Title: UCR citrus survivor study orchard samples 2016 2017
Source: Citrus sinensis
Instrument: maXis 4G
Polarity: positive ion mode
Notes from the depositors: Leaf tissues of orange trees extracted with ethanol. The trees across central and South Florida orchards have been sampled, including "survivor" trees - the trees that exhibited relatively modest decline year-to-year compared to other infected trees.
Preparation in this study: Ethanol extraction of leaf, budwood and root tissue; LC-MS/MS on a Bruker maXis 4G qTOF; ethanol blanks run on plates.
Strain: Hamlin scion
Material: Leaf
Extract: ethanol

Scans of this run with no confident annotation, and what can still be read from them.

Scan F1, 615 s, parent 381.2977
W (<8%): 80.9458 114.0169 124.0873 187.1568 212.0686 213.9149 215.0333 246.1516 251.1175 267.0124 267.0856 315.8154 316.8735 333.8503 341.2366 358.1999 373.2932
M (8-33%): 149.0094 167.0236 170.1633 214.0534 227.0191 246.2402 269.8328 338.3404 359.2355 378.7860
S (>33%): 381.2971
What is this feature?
Tentative composition C23H41O4+. This scan alone may not settle the call.

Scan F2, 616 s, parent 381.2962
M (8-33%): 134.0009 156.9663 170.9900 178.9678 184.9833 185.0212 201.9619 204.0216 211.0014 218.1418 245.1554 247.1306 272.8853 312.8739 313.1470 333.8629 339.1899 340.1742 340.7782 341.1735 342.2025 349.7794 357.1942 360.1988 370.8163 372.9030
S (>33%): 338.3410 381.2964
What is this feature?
Composition C21H42NaO4+; not identified further. Another ion of the same compound would help confirm this. Much of the strong signal is not assigned to this ion.

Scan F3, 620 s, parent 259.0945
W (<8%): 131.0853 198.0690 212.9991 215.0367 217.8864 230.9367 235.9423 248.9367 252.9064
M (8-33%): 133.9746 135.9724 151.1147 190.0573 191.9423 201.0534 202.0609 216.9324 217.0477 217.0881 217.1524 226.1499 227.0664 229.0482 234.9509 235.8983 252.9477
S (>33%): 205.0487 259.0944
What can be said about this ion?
Mass differences fit C3H6 to 217.0477. Low-mass fragments fit 131.0853 C10H11+.

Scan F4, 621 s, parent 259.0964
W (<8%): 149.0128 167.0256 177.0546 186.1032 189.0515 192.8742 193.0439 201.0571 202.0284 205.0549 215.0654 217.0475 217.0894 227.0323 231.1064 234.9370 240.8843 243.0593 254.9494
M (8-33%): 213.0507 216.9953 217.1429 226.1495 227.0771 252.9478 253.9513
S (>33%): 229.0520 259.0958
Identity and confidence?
Tentative composition C15H15O4+.

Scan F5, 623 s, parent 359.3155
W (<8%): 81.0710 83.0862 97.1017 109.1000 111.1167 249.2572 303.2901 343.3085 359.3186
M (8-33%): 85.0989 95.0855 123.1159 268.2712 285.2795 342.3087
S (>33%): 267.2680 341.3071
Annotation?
C21H43O4+; most likely C21H42O4 as [M+H]+. No structure assigned. This scan alone may not settle the call.
Fragment ions: 83.0862: C6H11+ | 95.0855: C7H11+ | 97.1017: C7H13+ | 109.1000: C8H13+ | 111.1167: C8H15+ | 123.1159: C9H15+ | 249.2572: C18H33+ | 267.2680: C18H35O+ | 285.2795: C18H37O2+ | 359.3186: C21H43O4+ (precursor)

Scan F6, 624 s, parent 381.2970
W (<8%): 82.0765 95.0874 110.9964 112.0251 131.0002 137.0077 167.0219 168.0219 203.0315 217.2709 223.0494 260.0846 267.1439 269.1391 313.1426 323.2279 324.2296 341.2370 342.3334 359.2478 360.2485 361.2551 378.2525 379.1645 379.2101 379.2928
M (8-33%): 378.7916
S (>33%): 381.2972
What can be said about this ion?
Composition C21H42NaO4+; not identified further. Another ion of the same compound would help confirm this.

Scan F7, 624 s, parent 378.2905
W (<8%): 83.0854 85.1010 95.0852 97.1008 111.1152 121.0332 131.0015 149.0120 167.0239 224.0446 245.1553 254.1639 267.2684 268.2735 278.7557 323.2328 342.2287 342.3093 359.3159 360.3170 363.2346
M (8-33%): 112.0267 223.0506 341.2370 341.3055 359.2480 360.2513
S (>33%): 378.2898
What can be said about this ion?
Low-mass fragments fit 97.1008 C7H13+, 95.0852 C7H11+, 85.1010 C6H13+, 83.0854 C6H11+.

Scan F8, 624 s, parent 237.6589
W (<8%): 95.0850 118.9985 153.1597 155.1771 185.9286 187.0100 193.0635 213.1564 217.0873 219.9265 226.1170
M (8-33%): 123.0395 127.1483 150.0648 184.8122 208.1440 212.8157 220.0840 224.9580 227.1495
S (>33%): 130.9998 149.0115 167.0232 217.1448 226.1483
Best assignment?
Unknown.

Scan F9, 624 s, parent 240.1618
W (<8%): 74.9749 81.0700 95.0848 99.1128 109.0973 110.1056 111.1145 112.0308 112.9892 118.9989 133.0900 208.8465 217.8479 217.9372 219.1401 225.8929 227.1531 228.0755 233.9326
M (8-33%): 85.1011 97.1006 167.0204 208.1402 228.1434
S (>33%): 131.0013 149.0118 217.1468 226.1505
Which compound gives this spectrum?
Unassigned.

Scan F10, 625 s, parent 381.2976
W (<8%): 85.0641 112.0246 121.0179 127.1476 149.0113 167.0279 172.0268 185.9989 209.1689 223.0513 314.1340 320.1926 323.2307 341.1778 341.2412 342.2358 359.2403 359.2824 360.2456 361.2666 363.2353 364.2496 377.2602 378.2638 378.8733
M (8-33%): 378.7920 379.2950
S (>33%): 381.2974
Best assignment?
Tentative composition C21H42NaO4+. Another ion of the same compound would help confirm this.

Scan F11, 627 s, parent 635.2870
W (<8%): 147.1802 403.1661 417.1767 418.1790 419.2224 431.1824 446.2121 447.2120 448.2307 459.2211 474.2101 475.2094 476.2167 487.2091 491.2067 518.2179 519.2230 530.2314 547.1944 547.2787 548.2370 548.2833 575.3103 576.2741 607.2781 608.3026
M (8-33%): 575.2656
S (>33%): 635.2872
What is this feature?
C37H39N4O6+; most likely C37H38N4O6 as [M+H]+. No structure assigned. Likely class: Tetrapyrroles and derivatives. This scan alone may not settle the call.
Fragment ions: 417.1767: C20H25N4O6+ | 418.1790: C29H24NO2+ | 446.2121: C31H28NO2+ | 447.2120: C26H29N3O4+• | 459.2211: C23H31N4O6+ | 474.2101: C35H26N2+• | 476.2167: C27H30N3O5+ | 491.2067: C30H27N4O3+ | 519.2230: C28H31N4O6+ | 530.2314: C35H32NO4+ | 547.1944: C32H27N4O5+ | 575.2656: C35H35N4O4+ | 635.2872: C37H39N4O6+ (precursor)

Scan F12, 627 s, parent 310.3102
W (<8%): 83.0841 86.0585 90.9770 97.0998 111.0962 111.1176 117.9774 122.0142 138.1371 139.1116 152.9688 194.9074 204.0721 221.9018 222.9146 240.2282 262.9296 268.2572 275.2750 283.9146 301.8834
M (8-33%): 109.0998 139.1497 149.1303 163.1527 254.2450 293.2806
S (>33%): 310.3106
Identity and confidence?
Tentative composition C20H40NO+.

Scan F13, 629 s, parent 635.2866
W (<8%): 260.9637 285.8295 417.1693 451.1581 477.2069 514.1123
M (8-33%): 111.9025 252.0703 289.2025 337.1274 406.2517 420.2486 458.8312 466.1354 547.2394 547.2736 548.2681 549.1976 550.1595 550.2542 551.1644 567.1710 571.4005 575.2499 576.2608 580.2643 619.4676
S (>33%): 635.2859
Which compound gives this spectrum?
Composition C37H39N4O6+; not identified further. This scan alone may not settle the call.

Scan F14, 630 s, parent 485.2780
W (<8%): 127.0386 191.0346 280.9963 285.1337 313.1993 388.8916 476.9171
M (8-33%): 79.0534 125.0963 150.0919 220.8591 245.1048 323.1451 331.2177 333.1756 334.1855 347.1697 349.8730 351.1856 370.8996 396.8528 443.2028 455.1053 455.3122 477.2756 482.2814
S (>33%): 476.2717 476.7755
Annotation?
Low-mass fragments fit 127.0386 C6H7O3+, 125.0963 C8H13O+, 79.0534 C6H7+.

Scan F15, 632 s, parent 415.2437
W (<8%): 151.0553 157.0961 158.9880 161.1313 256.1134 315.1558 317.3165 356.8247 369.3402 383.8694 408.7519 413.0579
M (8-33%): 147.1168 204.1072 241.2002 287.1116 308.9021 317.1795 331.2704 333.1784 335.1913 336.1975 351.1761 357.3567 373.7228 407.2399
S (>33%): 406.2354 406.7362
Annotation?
Low-mass fragments fit 161.1313 C12H17+, 147.1168 C11H15+.

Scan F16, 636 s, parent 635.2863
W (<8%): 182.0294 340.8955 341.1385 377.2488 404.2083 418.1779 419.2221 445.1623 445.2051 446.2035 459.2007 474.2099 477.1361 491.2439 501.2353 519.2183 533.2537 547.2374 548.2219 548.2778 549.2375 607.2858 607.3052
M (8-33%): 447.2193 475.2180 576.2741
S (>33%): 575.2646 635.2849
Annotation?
C37H39N4O6+; most likely C37H38N4O6 as [M+H]+. No structure assigned. Likely class: Tetrapyrroles and derivatives. This scan alone may not settle the call.
Fragment ions: 418.1779: C29H24NO2+ | 445.2051: C22H29N4O6+ | 446.2035: C35H26+• | 447.2193: C31H29NO2+• | 459.2007: C26H27N4O4+ | 501.2353: C30H33N2O5+ | 519.2183: C35H27N4O+ | 533.2537: C33H33N4O3+ | 548.2778: C36H38NO4+ | 549.2375: C34H33N2O5+ | 575.2646: C35H35N4O4+ | 635.2849: C37H39N4O6+ (precursor)

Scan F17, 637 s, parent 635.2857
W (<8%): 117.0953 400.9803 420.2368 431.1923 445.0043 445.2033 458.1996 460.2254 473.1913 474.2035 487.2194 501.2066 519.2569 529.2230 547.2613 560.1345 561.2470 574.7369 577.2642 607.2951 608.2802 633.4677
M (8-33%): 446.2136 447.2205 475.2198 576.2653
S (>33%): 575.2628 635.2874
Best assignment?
C37H39N4O6+; most likely C37H38N4O6 as [M+H]+. No structure assigned. Likely class: Tetrapyrroles and derivatives. This scan alone may not settle the call.
Fragment ions: 431.1923: C21H27N4O6+ | 446.2136: C22H30N4O6+• | 447.2205: C22H31N4O6+ | 460.2254: C32H30NO2+ | 475.2198: C28H31N2O5+ | 487.2194: C29H31N2O5+ | 519.2569: C29H35N4O5+ | 529.2230: C33H29N4O3+ | 575.2628: C35H35N4O4+ | 635.2874: C37H39N4O6+ (precursor)

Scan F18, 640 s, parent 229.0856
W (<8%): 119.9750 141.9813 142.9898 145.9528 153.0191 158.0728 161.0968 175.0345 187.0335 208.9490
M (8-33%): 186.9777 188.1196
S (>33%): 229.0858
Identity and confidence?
Composition C14H13O3+; not identified further. This scan alone may not settle the call.

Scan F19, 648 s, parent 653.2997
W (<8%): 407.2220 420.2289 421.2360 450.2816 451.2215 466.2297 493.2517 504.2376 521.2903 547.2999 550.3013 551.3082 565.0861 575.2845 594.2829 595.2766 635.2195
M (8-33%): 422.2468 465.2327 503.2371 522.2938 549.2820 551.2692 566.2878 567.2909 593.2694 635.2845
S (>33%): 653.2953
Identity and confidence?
Tentative composition C37H41N4O7+. This scan alone may not settle the call.
